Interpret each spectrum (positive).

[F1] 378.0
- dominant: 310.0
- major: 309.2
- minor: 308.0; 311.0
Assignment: Reads as inorganic or metal-containing ion. (p = 0.65). Retention 2042 s. CE 35.

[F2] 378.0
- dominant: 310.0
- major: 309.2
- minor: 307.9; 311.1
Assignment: Reads as inorganic or metal-containing ion. This scan alone may not settle the call. (p = 0.78). Retention 2043 s. CE 35.

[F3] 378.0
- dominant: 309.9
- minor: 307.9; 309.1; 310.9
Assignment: Reads as inorganic or metal-containing ion. (p = 0.80). Retention 2044 s. CE 35.

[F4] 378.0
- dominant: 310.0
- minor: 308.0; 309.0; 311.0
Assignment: Reads as inorganic or metal-containing ion. This scan alone may not settle the call. (p = 0.78). Retention 2045 s. CE 35.

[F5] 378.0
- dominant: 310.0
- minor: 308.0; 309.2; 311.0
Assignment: Reads as inorganic or metal-containing ion. This scan alone may not settle the call. (p = 0.78). Retention 2047 s. CE 35.

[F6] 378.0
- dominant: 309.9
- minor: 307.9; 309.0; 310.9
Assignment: Reads as inorganic or metal-containing ion. (p = 0.80). Retention 2048 s. CE 35.

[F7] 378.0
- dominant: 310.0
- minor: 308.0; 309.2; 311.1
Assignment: Reads as inorganic or metal-containing ion. This scan alone may not settle the call. (p = 0.78). Retention 2049 s. CE 35.

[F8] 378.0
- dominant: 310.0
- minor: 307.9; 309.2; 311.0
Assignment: Reads as inorganic or metal-containing ion. This scan alone may not settle the call. (p = 0.78). Retention 2050 s. CE 35.

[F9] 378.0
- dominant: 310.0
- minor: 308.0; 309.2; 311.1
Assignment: Reads as inorganic or metal-containing ion. This scan alone may not settle the call. (p = 0.78). Retention 2051 s. CE 35.

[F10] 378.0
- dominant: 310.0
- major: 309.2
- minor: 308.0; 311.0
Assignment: Reads as inorganic or metal-containing ion. This scan alone may not settle the call. (p = 0.78). Retention 2052 s. CE 35.

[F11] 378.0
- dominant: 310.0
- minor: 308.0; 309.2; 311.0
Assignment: Reads as inorganic or metal-containing ion. This scan alone may not settle the call. (p = 0.78). Retention 2053 s. CE 35.

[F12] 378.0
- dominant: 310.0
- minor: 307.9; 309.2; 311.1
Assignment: Reads as inorganic or metal-containing ion. This scan alone may not settle the call. (p = 0.78). Retention 2055 s. CE 35.

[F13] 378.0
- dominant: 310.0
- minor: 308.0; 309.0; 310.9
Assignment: Reads as inorganic or metal-containing ion. This scan alone may not settle the call. (p = 0.78). Retention 2056 s. CE 35.

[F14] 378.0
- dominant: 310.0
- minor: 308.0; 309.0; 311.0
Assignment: Reads as inorganic or metal-containing ion. This scan alone may not settle the call. (p = 0.78). Retention 2056 s. CE 35.

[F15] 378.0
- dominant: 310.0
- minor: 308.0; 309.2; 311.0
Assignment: Reads as inorganic or metal-containing ion. This scan alone may not settle the call. (p = 0.78). Retention 2057 s. CE 35.

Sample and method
Listed for the study as a whole: Arabidopsis thaliana, blank sample
Acquired on: LTQ-FT (Thermo Fisher Scientific)
Sample metadata: ecotype: Col-0; tissue: leaf; genotype: wild-type; organism: Arabidopsis thaliana
Data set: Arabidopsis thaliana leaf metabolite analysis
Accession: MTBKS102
